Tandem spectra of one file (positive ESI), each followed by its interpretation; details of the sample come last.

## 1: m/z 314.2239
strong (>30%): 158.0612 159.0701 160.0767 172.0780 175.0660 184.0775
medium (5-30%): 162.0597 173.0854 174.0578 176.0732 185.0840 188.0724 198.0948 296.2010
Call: Likely calcium adduct ion: CaC17H33NNa+. Estimated probability 0.66. tR 4.6 min.

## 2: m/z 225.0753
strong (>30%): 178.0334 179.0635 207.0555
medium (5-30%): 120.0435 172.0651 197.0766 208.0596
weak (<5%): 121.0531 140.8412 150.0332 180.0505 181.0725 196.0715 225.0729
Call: Tentative composition C11H13O5+. A better scan would help confirm this. Some main peaks are unassigned, so the spectrum may be mixed. tR 3.2 min.

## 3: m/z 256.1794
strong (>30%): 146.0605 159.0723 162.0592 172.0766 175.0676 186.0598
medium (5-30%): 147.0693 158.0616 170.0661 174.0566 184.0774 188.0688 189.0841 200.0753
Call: Likely calcium adduct ion: CaC12H28N2O+. A better scan would help confirm this. Estimated probability 0.69. tR 4.0 min.

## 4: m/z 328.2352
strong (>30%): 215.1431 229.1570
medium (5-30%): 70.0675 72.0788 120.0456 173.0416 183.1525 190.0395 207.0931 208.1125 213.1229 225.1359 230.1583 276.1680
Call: Tentative composition C14H34NO7+. This spectrum alone may not be enough to confirm it. Some main peaks are unassigned, so the spectrum may be mixed. tR 2.2 min.

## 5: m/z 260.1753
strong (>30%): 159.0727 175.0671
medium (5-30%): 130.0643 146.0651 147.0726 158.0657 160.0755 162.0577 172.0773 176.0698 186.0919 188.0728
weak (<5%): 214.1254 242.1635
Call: Likely calcium adduct ion: CaC15H26N+. Estimated probability 0.82. tR 3.3 min.

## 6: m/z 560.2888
strong (>30%): 169.0987 [C8H13N2O2+] 245.1167 [C15H17O3+]
medium (5-30%): 120.0830 141.1051 217.1350 [C13H17N2O+] 246.1196 316.1663 392.1802 [C14H26N5O8+]
weak (<5%): 170.1029 298.1516 299.1578 317.1709
Call: Tentative composition C24H42N5O10+. A better scan would help confirm this. Estimated probability 0.68. tR 2.4 min.
Ranked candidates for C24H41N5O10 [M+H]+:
  CCC(C)C(NC(=O)C(CCC(=O)O)NC(=O)C(N)C(C)O)C(=O)N1CCCC1C(=O)NC(C(=O)O)C(C)O (in silico): 0.08
  CC(C)CC(NC(=O)C(CCC(=O)O)NC(=O)C(N)C(C)O)C(=O)N1CCCC1C(=O)NC(C(=O)O)C(C)O (in silico): 0.05
  none of these: 0.87

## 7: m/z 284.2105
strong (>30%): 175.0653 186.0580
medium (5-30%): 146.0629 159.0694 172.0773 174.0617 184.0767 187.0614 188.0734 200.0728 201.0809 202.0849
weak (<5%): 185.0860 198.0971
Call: Likely calcium adduct ion: CaC14H32N2O+. A better scan would help confirm this. Estimated probability 0.84. tR 4.7 min.

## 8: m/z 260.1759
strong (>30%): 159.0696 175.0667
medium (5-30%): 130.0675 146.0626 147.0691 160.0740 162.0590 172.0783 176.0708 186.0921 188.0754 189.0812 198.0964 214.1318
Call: Likely calcium adduct ion: CaC15H26N+. Estimated probability 0.82. tR 3.5 min.

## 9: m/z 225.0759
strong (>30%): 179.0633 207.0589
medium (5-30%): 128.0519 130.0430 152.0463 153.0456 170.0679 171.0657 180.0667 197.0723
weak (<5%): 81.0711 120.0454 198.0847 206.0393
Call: Tentative composition C12H9N4O+. Some main peaks are unassigned, so the spectrum may be mixed. tR 3.5 min.

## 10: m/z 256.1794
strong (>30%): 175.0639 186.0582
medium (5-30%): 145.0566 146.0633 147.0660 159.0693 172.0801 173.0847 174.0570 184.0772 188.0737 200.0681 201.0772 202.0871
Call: Likely calcium adduct ion: CaC12H28N2O+. A better scan would help confirm this. Estimated probability 0.78. tR 4.1 min.

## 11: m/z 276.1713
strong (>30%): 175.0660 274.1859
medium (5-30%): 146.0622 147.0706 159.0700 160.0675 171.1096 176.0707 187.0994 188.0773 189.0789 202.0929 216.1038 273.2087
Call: Tentative composition C15H22N3O2+. This spectrum alone may not be enough to confirm it. Some main peaks are unassigned, so the spectrum may be mixed. tR 3.9 min.

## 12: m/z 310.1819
strong (>30%): 147.1136 244.1702 [C16H22NO+ (C4H2O lost)]
medium (5-30%): 70.0666 [C4H8N+] 84.0819 [C5H10N+] 104.0534 120.0835 129.1049 130.0883 209.1360 217.1373 226.1587 [C16H20N+ (C4H4O2 lost)] 245.1686 300.1767
weak (<5%): 181.1044
Call: Tentative composition C20H24NO2+. This spectrum alone may not be enough to confirm it. Estimated probability 0.53. tR 2.4 min.

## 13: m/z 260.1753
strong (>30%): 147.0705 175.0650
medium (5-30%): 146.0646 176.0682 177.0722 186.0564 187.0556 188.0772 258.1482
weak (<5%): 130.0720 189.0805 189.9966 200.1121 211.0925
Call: Likely calcium adduct ion: CaC11H28N2O2+. Estimated probability 0.64. tR 4.5 min.

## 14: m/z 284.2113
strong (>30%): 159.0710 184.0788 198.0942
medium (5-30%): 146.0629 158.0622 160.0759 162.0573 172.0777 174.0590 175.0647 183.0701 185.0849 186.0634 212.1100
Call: Likely calcium adduct ion: CaC14H32N2O+. Estimated probability 0.91. tR 4.4 min.

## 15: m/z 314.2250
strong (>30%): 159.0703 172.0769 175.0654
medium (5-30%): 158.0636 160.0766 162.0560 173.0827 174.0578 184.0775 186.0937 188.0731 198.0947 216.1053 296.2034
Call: Likely calcium adduct ion: CaC17H33NNa+. Estimated probability 0.66. tR 4.8 min.

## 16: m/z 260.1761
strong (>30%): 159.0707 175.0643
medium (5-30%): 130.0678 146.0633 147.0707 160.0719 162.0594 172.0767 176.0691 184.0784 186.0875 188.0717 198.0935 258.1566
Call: Likely calcium adduct ion: CaC15H26N+. Estimated probability 0.82. tR 3.6 min.

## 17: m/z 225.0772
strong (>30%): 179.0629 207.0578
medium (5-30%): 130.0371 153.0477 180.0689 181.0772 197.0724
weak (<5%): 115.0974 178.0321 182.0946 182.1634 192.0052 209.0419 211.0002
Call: Tentative composition C12H9N4O+. Some main peaks are unassigned, so the spectrum may be mixed. tR 2.9 min.

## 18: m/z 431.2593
strong (>30%): 146.0629 188.0726 [C11H10NO2+] 217.1193 [C9H17N2O4+]
medium (5-30%): 86.0931 125.0759 187.1377 199.1082 [C9H15N2O3+] 205.1066 [C9H17O5+] 218.1229 227.1011 [C10H15N2O4+] 235.0962 [C13H15O4+] 318.1720 [C18H24NO4+] 332.1460 [C18H22NO5+ (C6H13N lost)] 336.1891
Call: Tentative composition C24H35N2O5+. A better scan would help confirm this. Estimated probability 0.75. tR 1.7 min.

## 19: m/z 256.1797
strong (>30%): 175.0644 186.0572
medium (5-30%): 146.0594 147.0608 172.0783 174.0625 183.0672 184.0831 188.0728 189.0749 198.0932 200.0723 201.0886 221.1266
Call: Likely calcium adduct ion: CaC12H28N2O+. Estimated probability 0.80. tR 4.1 min.

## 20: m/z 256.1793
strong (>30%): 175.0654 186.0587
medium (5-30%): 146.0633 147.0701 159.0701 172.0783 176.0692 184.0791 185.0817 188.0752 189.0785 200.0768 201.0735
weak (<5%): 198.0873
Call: Likely calcium adduct ion: CaC12H28N2O+. A better scan would help confirm this. Estimated probability 0.78. tR 4.2 min.

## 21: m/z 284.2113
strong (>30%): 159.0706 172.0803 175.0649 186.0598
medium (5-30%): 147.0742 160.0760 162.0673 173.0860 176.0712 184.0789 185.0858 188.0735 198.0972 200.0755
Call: Likely calcium adduct ion: CaC14H32N2O+. A better scan would help confirm this. Estimated probability 0.84. tR 4.5 min.

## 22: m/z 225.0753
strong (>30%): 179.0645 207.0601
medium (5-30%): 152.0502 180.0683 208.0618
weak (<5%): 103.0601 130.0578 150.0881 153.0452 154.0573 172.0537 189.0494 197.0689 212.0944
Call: Tentative composition C12H9N4O+. Some main peaks are unassigned, so the spectrum may be mixed. tR 3.3 min.

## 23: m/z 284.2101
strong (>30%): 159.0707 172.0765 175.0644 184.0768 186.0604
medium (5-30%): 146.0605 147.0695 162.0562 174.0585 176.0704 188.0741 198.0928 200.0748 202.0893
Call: Likely calcium adduct ion: CaC14H32N2O+. A better scan would help confirm this. Estimated probability 0.72. tR 4.6 min.

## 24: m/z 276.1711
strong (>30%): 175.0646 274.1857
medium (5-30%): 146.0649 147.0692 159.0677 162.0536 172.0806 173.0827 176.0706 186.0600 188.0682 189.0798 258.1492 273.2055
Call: Tentative composition C15H22N3O2+. This spectrum alone may not be enough to confirm it. tR 3.8 min.

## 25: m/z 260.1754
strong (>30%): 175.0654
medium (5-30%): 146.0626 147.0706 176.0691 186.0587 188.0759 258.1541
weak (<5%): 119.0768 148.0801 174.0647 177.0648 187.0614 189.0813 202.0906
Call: Likely calcium adduct ion: CaC11H28N2O2+. Estimated probability 0.64. tR 4.4 min.

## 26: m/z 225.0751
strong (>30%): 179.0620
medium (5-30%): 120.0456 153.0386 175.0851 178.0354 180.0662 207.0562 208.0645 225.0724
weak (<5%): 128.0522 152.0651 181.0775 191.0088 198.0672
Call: Tentative composition C11H13O5+. A better scan would help confirm this. Some main peaks are unassigned, so the spectrum may be mixed. tR 3.3 min.

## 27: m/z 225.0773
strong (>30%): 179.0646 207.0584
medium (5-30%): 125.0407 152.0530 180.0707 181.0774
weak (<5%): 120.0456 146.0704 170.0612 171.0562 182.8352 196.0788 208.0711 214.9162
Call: Tentative composition C12H9N4O+. Some main peaks are unassigned, so the spectrum may be mixed. tR 3.0 min.

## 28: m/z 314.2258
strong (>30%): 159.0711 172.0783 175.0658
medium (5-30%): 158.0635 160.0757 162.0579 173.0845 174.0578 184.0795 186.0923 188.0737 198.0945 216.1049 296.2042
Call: Likely calcium adduct ion: CaC17H33NNa+. Estimated probability 0.66. tR 4.8 min.

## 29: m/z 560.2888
strong (>30%): 169.0999 [C13H13+] 245.1181 [C15H17O3+]
medium (5-30%): 141.1047 217.1339 [C13H17N2O+] 246.1195 316.1666
weak (<5%): 120.0846 170.1043 298.1617 392.1837 489.2394
Call: Tentative composition C24H42N5O10+. A better scan would help confirm this. Estimated probability 0.54. tR 2.4 min.

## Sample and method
Source: Pseudomonas aeruginosa
Instrument: microTOF LC
Study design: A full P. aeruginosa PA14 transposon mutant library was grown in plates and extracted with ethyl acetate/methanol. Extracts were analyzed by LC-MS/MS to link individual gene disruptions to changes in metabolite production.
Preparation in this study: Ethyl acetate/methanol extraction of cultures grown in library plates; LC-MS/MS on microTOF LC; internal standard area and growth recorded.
Extract: ethyl acetate/methanol
Genotype: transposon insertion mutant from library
Strain: PA14
Study: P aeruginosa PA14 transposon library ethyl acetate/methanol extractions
